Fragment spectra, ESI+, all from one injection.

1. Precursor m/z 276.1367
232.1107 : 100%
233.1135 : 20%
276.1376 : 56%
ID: Ranked ion formulas (unconfirmed): C19H18NO+, score 0.85; C11H22N3O3S+, score 0.15. If right, neutral C19H17NO, [M+H]+. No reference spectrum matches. Elutes at 4.6 min.

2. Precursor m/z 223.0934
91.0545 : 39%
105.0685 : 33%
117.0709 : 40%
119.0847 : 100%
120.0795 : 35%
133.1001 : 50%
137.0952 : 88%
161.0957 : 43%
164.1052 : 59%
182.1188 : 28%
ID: No formula scored well. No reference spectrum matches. Elutes at 3.6 min.

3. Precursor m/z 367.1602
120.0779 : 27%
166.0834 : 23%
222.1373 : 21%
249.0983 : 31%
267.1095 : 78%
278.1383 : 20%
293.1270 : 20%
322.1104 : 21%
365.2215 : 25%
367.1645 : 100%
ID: No formula scored well. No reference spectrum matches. Elutes at 4.1 min.

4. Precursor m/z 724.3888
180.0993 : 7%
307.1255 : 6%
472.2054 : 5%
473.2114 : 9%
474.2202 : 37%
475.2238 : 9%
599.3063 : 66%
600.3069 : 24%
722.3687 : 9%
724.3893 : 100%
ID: Ranked ion formulas (unconfirmed): C37H58NO13+, score 0.22. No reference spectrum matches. Elutes at 5.2 min.

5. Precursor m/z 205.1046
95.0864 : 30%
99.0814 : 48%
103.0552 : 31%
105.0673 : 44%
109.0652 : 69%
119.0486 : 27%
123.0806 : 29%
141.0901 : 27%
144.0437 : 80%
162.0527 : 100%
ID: Small ions: 95.0864 C7H11+. No formula scored well. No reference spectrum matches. Elutes at 2.2 min.

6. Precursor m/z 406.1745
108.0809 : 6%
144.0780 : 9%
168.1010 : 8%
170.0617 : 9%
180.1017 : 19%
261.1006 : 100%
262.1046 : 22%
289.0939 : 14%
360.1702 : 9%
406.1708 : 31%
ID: Ion C23H24N3O4+, likely [M+H]+ of C23H23N3O4; structure open. Class: Carboxylic acids and derivatives. A better scan would help confirm this. Estimated probability 0.77. Elutes at 5.2 min.

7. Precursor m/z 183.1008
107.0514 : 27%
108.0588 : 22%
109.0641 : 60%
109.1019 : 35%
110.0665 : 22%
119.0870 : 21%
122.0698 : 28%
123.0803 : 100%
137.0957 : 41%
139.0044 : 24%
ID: Mass differences fit CH2O2 to 137.0957, C2H4O2 to 123.0803. Peaks explained: 137.0957 C9H13O+, 123.0803 C8H11O+, 109.1019 C8H13+, 109.0641 C7H9O+. Ion C10H15O3+, likely [M+H]+ of C10H14O3; structure open. Some main peaks are unassigned, so the spectrum may be mixed. Elutes at 3.7 min.

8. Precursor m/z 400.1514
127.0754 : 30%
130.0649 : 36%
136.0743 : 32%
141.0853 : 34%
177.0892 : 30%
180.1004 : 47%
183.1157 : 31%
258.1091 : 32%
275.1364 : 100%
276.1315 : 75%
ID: Tentative composition C25H22NO4+. Another ion of the same compound would help confirm this. Some main peaks are unassigned, so the spectrum may be mixed. Elutes at 5.0 min.

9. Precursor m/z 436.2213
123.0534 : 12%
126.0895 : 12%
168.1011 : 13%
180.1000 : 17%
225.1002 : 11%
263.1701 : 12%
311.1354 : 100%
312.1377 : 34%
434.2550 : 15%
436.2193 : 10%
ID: Ranked ion formulas (unconfirmed): C25H30N3O4+, score 0.23. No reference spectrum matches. Elutes at 5.0 min.

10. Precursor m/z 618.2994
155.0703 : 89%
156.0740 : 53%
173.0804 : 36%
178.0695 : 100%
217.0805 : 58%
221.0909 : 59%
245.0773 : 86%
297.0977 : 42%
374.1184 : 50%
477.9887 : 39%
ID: Small ions: 155.0703 C8H11O3+. No formula scored well. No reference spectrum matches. Elutes at 3.9 min.

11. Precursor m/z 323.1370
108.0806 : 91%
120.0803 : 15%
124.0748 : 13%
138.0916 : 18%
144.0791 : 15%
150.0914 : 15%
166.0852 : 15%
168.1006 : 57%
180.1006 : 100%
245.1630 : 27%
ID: Small ions: 138.0916 C8H12NO+, 120.0803 C8H10N+, 108.0806 C7H10N+. No formula scored well. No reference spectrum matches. Elutes at 4.6 min.

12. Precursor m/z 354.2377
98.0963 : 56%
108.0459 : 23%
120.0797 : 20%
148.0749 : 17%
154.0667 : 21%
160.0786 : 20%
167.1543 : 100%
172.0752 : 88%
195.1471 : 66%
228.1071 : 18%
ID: Tentative composition C18H32N3O4+. Estimated probability 0.66. Elutes at 3.9 min.

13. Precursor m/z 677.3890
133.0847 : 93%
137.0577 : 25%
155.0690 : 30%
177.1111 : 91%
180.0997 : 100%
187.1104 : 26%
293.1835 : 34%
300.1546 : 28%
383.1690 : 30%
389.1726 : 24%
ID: No formula scored well. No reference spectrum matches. Elutes at 5.0 min.

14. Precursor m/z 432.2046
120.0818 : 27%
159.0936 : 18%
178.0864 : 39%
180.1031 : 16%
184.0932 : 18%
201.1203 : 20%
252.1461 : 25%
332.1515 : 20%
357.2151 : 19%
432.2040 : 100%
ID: No formula scored well. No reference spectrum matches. Elutes at 3.2 min.

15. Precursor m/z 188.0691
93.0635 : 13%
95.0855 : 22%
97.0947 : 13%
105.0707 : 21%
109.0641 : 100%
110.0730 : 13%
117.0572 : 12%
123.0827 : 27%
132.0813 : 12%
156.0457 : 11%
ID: Small ions: 132.0813 C9H10N+, 105.0707 C8H9+. Ranked ion formulas (unconfirmed): C11H10NO2+, score 0.64. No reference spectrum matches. Elutes at 2.9 min.

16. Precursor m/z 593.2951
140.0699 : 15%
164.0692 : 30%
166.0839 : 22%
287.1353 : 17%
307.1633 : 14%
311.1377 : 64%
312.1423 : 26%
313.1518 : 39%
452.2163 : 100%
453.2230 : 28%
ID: Assigned ions: 452.2163 C25H30N3O5+, 311.1377 C18H19N2O3+. Ion C32H41N4O7+, likely [M+H]+ of C32H40N4O7; structure open. Class: Tetrapyrroles and derivatives. Estimated probability 0.84. Elutes at 4.6 min.

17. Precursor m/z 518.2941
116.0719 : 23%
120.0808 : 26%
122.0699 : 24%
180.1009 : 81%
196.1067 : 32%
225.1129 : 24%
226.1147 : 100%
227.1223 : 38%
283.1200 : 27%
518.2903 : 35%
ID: Small ions: 120.0808 C8H10N+. No formula scored well. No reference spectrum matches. Elutes at 4.9 min.

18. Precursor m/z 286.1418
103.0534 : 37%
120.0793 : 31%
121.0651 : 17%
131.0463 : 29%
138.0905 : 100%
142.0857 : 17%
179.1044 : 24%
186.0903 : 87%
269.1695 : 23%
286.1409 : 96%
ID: Tentative composition C17H20NO3+. Elutes at 3.5 min.

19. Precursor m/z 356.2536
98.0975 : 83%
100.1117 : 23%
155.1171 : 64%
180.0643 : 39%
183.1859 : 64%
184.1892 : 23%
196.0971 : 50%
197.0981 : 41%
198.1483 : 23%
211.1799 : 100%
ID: Small ions: 100.1117 C6H14N+. No formula scored well. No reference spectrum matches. Elutes at 4.3 min.

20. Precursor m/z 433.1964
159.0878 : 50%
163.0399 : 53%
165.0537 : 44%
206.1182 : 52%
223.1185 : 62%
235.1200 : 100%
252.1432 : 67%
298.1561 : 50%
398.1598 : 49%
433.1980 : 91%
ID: Mass differences fit H2O + NH3 to 398.1598. No formula scored well. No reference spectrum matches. Elutes at 3.6 min.

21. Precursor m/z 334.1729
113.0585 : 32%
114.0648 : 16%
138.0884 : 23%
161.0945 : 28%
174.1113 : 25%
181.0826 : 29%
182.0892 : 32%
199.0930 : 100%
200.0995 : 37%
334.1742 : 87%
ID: Small ions: 114.0648 C4H8N3O+. No formula scored well. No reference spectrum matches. Elutes at 2.9 min.

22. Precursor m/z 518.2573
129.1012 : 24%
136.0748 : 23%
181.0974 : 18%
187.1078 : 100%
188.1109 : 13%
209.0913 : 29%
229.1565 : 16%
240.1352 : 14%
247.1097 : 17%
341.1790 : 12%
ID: No formula scored well. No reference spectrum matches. Elutes at 3.3 min.

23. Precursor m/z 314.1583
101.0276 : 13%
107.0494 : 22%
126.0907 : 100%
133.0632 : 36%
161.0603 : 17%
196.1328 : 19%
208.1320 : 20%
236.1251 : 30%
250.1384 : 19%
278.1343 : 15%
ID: Tentative composition C15H24NO6+. Estimated probability 0.53. Elutes at 4.5 min.

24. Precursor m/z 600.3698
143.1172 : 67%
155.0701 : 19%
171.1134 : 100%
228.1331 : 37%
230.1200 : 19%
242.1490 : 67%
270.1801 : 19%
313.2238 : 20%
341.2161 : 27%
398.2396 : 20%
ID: Ion C27H50N7O8+, likely [M+H]+ of C27H49N7O8; structure open. A better scan would help confirm this. Estimated probability 0.91. Elutes at 4.1 min.

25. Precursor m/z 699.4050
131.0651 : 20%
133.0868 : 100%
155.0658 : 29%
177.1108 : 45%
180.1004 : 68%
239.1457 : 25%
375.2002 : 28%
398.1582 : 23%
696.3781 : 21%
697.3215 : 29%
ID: Ranked ion formulas (unconfirmed): C42H53F2N4O3+, score 0.29. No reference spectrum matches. Elutes at 5.1 min.

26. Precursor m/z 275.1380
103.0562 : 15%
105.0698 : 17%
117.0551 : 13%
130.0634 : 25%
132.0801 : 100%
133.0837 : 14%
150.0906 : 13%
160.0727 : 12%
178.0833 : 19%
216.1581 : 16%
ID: Tentative composition C15H19N2O3+. Estimated probability 0.55. Elutes at 2.8 min.

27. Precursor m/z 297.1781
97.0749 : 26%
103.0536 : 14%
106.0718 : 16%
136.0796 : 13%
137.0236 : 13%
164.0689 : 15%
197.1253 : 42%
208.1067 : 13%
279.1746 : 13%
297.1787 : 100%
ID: Small ions: 103.0536 C8H7+. No formula scored well. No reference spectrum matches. Elutes at 2.0 min.

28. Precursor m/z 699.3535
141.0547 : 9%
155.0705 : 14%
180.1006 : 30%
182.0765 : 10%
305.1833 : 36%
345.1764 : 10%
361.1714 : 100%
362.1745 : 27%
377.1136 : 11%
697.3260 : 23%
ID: No formula scored well. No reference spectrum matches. Elutes at 4.7 min.

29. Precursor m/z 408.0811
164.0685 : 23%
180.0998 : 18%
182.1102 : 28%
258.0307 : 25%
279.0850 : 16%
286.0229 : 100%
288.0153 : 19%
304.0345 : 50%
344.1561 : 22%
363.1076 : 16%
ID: Ion C19H19ClNO7+, likely [M+H]+ of C19H18ClNO7; structure open. Class: Benzene and substituted derivatives. A better scan would help confirm this. Estimated probability 0.75. Elutes at 4.9 min.
Possible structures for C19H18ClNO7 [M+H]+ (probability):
  CCOC(=O)c1c(COCC(=O)O)nc(C)c(C(=O)O)c1-c1ccccc1Cl 0.36
  other 0.64

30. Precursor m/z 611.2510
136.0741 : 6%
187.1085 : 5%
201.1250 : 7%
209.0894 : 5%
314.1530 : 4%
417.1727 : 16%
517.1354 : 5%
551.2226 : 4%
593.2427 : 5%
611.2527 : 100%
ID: Mass differences fit H2O to 593.2427. No formula scored well. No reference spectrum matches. Elutes at 3.5 min.

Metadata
The study covers: Homo sapiens, Rattus norvegicus
Mass spectrometer: maXis
Preparation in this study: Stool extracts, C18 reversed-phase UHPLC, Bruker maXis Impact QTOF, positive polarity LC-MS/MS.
Material: stool
Method: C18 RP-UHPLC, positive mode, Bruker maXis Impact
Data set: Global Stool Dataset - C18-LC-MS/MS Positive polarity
Keywords: Stool
